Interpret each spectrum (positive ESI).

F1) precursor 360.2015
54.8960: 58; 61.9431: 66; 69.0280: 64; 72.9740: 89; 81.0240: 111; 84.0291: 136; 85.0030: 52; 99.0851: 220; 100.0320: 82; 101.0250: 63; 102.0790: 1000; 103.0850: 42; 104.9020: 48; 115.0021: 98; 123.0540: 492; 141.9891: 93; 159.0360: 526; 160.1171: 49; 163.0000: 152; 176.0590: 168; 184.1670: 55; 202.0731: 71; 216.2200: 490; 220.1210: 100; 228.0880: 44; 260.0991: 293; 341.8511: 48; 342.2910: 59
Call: The ion is C17H30NO7+. A better scan would help confirm this. Some main peaks are unassigned, so the spectrum may be mixed. Retention time: 9.1 min.

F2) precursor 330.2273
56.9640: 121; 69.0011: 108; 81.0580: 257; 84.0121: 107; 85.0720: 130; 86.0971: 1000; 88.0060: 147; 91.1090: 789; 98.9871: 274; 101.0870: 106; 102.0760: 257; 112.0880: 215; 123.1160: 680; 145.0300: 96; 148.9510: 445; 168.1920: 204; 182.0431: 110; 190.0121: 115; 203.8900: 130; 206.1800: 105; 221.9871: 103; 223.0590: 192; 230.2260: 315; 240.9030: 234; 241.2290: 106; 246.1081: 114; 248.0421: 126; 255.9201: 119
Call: Ion formula probably C17H32NO5+. Retention time: 9.1 min.

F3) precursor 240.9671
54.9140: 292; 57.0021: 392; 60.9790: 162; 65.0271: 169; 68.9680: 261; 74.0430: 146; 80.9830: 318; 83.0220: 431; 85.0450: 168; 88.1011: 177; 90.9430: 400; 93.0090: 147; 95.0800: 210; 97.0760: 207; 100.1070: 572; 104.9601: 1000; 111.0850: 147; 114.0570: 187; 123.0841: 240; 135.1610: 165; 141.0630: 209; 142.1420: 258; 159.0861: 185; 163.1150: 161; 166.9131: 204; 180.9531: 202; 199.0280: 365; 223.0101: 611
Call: Formula: undetermined. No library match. Retention time: 9.2 min.

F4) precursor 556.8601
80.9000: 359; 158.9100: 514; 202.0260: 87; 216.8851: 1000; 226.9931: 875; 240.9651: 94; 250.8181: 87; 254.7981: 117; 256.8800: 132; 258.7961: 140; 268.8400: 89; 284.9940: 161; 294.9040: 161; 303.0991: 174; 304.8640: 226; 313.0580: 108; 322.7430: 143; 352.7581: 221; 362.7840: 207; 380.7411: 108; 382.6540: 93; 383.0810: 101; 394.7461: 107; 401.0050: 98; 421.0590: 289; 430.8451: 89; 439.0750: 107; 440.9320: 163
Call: Likely inorganic or metal-containing ion. Estimated probability 0.65. Retention time: 9.0 min.

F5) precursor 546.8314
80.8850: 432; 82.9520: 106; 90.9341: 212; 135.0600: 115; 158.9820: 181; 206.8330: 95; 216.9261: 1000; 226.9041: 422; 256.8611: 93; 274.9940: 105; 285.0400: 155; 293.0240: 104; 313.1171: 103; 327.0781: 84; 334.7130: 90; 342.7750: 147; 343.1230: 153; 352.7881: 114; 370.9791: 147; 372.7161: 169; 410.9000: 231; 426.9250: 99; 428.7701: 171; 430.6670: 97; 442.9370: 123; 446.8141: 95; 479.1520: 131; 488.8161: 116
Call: Likely inorganic or metal-containing ion. Estimated probability 0.65. Retention time: 9.0 min.

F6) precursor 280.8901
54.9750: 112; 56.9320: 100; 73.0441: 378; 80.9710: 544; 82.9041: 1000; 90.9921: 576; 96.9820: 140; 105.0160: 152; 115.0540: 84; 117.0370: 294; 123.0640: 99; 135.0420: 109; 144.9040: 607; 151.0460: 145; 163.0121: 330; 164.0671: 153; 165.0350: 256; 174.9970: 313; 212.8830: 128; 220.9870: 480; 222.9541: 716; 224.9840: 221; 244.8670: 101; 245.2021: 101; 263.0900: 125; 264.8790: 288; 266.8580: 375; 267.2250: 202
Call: Formula: undetermined. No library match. Retention time: 9.0 min.

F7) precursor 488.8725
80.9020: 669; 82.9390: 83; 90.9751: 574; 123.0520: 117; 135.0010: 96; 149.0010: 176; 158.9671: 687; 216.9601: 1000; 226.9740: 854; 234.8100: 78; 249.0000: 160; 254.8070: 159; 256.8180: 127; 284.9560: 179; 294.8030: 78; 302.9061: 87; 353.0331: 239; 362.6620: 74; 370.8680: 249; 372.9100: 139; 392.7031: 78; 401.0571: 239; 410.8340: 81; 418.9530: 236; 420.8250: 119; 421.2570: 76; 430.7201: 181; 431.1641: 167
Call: Likely inorganic or metal-containing ion. Estimated probability 0.65. Retention time: 9.0 min.

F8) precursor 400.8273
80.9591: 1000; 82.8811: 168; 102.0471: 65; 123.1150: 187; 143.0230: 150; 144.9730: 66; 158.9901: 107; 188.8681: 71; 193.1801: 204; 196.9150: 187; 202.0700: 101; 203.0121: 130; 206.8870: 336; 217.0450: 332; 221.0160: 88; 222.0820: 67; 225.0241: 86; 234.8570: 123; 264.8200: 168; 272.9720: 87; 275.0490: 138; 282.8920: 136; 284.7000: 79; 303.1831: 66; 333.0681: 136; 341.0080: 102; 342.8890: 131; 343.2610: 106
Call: Likely inorganic or metal-containing ion. A better scan would help confirm this. Estimated probability 0.78. Retention time: 9.2 min.

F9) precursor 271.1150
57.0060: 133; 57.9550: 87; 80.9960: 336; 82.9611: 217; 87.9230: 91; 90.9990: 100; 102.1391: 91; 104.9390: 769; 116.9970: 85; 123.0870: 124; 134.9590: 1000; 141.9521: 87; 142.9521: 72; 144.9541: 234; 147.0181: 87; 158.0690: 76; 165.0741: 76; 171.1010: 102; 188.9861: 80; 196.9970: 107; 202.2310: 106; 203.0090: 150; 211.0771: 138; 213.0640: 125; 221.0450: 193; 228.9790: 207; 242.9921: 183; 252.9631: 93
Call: Formula: undetermined. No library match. Retention time: 9.0 min.

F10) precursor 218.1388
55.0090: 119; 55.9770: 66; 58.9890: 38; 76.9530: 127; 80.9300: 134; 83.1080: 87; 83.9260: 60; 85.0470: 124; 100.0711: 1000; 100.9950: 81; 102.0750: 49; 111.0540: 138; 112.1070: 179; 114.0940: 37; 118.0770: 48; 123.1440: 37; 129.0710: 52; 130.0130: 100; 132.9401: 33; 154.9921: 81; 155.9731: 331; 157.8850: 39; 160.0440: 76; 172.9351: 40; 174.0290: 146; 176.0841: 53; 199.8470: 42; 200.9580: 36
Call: Ion formula probably C10H20NO4+. Some main peaks are unassigned, so the spectrum may be mixed. Retention time: 9.1 min.

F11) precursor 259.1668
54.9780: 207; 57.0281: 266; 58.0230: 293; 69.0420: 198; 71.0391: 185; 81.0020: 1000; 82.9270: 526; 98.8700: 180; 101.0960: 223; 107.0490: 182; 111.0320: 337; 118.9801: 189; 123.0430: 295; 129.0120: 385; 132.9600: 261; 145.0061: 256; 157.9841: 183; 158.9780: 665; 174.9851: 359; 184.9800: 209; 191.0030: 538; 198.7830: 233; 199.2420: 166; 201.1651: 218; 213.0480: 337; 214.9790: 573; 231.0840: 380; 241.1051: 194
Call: Formula: undetermined. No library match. Retention time: 9.2 min.

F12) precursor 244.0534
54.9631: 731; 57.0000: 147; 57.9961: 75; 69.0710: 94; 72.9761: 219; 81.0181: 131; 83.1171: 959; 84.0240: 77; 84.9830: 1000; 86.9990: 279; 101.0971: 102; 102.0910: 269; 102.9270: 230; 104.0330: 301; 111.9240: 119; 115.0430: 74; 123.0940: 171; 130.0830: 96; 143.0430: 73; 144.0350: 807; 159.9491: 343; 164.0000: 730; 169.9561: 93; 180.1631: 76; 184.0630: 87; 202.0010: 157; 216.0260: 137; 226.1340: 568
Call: Formula: undetermined. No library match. Retention time: 9.0 min.

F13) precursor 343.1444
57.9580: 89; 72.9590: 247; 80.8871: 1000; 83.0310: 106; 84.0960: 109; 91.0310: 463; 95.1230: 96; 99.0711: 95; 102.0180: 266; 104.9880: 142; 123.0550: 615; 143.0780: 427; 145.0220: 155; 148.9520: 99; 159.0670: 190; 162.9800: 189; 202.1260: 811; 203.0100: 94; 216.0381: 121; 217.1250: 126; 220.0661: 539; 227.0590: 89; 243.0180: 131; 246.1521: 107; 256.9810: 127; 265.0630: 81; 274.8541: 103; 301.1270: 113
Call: Formula: undetermined. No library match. Retention time: 9.0 min.

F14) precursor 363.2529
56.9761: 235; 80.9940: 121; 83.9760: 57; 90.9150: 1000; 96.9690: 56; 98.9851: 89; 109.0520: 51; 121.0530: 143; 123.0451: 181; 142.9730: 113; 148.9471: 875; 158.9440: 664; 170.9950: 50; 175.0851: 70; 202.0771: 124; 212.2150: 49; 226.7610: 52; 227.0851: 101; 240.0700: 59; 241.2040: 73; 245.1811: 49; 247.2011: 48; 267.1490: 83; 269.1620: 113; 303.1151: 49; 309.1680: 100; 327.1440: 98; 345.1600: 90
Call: Ion formula probably C22H35O4+. Some main peaks are unassigned, so the spectrum may be mixed. Retention time: 9.0 min.

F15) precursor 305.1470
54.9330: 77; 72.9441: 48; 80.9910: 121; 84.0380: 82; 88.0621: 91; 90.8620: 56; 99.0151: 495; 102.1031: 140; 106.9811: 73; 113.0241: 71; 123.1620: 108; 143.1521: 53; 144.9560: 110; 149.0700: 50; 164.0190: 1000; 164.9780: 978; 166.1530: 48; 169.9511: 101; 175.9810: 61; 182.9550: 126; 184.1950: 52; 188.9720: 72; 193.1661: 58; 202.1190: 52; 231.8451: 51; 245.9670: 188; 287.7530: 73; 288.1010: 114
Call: Ion formula probably C14H22N2NaO4+. This ion alone may not settle the call. Some main peaks are unassigned, so the spectrum may be mixed. Retention time: 9.0 min.

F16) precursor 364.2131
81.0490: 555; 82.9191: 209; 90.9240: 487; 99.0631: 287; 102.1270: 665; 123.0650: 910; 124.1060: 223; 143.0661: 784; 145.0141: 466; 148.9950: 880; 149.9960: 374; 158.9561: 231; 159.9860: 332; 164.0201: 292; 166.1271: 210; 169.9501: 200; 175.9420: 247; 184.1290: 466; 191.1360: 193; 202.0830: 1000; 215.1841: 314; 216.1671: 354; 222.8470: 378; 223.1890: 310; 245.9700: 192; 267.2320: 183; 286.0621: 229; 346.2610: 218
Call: Formula: undetermined. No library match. Retention time: 9.1 min.

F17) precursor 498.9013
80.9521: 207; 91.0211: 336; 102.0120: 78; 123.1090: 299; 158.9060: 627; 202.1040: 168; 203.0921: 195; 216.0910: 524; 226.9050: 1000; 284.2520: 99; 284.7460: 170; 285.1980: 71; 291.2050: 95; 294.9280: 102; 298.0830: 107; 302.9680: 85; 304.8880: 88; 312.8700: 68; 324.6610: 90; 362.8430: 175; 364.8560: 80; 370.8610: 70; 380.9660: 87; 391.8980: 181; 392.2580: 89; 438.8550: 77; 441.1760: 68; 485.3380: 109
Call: Probably not a sample metabolite as such: salt cluster ion, C7H3O10F6Na6+. A better scan would help confirm this. Estimated probability 0.94. Retention time: 9.0 min.

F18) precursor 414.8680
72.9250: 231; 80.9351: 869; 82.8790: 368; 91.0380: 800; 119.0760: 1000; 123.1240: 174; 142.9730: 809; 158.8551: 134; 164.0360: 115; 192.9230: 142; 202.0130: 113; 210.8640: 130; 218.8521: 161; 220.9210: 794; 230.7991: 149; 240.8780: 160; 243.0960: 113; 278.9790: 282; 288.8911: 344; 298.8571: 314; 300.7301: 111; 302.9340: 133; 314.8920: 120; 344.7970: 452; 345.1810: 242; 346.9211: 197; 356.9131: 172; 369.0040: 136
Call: Likely inorganic or metal-containing ion. Estimated probability 0.65. Retention time: 9.1 min.

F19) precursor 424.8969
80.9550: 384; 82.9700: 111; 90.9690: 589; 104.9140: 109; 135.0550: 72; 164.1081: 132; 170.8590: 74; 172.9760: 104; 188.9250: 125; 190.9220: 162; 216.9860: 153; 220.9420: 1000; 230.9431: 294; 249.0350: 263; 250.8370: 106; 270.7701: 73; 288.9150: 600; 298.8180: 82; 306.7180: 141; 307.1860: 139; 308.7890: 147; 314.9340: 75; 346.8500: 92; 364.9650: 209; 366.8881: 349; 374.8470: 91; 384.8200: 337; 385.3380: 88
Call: Likely inorganic or metal-containing ion. Estimated probability 0.65. Retention time: 9.0 min.

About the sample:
Organism: Homo sapiens
Acquired on: Orbitrap Eclipse
Material: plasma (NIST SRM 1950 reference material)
Method: MS/MS in quadrupole linear ion trap
Data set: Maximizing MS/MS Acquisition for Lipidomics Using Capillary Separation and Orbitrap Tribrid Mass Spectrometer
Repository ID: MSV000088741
